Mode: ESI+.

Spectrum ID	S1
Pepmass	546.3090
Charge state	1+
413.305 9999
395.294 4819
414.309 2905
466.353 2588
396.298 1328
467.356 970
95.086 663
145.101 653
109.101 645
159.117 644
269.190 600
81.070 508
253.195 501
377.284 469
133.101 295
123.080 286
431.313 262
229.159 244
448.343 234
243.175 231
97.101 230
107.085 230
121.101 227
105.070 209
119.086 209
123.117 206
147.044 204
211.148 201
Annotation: The ion is C27H48NO8S+. Observed at 271 s.

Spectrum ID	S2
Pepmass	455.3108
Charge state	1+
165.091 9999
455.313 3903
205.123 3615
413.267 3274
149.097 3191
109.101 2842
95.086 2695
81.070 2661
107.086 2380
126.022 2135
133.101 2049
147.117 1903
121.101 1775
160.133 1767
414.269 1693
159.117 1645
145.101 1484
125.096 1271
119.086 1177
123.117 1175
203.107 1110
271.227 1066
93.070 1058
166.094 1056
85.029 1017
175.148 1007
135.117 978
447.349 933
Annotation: Formula candidates: C24H43N2O6+ 0.35. Low-mass fragments fit 159.117 C12H15+, 149.097 C10H13O+, 147.117 C11H15+, 145.101 C11H13+, 135.117 C10H15+, 133.101 C10H13+, 125.096 C8H13O+, 123.117 C9H15+, 121.101 C9H13+, 119.086 C9H11+, 109.101 C8H13+, 107.086 C8H11+, 95.086 C7H11+, 93.070 C7H9+, 85.029 C4H5O2+, 81.070 C6H9+. Observed at 275 s.

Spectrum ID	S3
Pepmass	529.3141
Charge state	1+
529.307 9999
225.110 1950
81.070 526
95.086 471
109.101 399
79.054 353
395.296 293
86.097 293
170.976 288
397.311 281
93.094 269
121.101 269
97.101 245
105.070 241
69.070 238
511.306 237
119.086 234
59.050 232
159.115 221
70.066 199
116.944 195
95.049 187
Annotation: Mass differences fit H2O to 511.306. Low-mass fragments fit 121.101 C9H13+, 119.086 C9H11+, 109.101 C8H13+, 105.070 C8H9+, 97.101 C7H13+, 95.086 C7H11+, 86.097 C5H12N+, 81.070 C6H9+, 79.054 C6H7+, 70.066 C4H8N+, 69.070 C5H9+, 59.050 C3H7O+. Observed at 278 s.

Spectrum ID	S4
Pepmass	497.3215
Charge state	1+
497.326 9999 C29H46NaO5+ (precursor)
165.091 1941 C10H13O2+
123.044 804 C7H7O2+
427.319 774
95.086 706 C7H11+
445.334 615 C28H45O4+ (CHNaO lost)
109.102 527 C8H13+
81.070 484 C6H9+
83.086 258 C6H11+
145.102 243 C11H13+
69.070 233 C5H9+
397.273 227
126.022 226
163.076 222 C10H11O2+
147.045 215 C9H7O2+
207.100 213 C10H16NaO3+
149.097 212 C10H13O+
149.060 208 C9H9O2+
159.118 206 C12H15+
333.243 173 C21H33O3+
67.055 173 C5H7+
166.095 161
456.154 160
140.069 151
409.310 151
121.102 148
137.060 138 C8H9O2+
70.066 137
Annotation: Tentative composition C29H46NaO5+. A better scan would help confirm this. Confidence 0.72. Observed at 281 s.

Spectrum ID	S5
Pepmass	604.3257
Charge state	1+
214.047 9999 C10H9NNaO3+
151.075 3813 C9H11O2+
604.325 2157 C34H47NNaO7+ (precursor)
191.107 1841 C12H15O2+
335.103 1660
300.260 1431
215.051 1296
95.086 1176 C7H11+
205.122 1173 C13H17O2+
81.070 1149 C6H9+
140.069 1111 C5H11NNaO2+
88.022 884
107.086 862 C8H11+
85.028 829 C4H5O2+
109.101 754 C8H13+
230.042 754 C10H9NNaO4+
135.117 680 C10H15+
256.092 662
123.044 655 C7H7O2+
299.257 640 C18H35O3+
97.101 425 C7H13+
165.091 404 C10H13O2+
67.055 394
93.070 394
57.070 382
123.117 372
83.086 370
145.061 365
Annotation: Tentative composition C34H47NNaO7+. A better scan would help confirm this. Confidence 0.64. Observed at 293 s.
Possible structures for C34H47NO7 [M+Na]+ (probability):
  CC(CCC(=O)O)C1CCC2C3C(O)CC4CC(OC(=O)CC5C(=O)Nc6ccccc65)CCC4(C)C3CC(O)C12C (in silico), p=0.11
  not listed, p=0.89

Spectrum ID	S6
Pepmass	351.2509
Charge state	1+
351.251 9999 C21H35O4+ (precursor)
123.044 2514 C7H7O2+
333.242 1206 C21H33O3+ (H2O lost)
334.245 272
124.047 173
305.246 109 C20H33O2+ (CH2O2 lost)
163.075 104 C10H11O2+
149.060 103 C9H9O2+
111.044 101 C6H7O2+
95.086 84
81.070 82
83.086 65
137.060 64
67.055 63
109.101 56
69.070 53
Annotation: Tentative composition C21H35O4+. A better scan would help confirm this. Confidence 0.65. Observed at 309 s.

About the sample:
Organism: Mus musculus
Mass spectrometer: Q Exactive
Material: feces
Method: C18 UHPLC, Q Exactive, positive mode
Strain: C57BL/6N
Title: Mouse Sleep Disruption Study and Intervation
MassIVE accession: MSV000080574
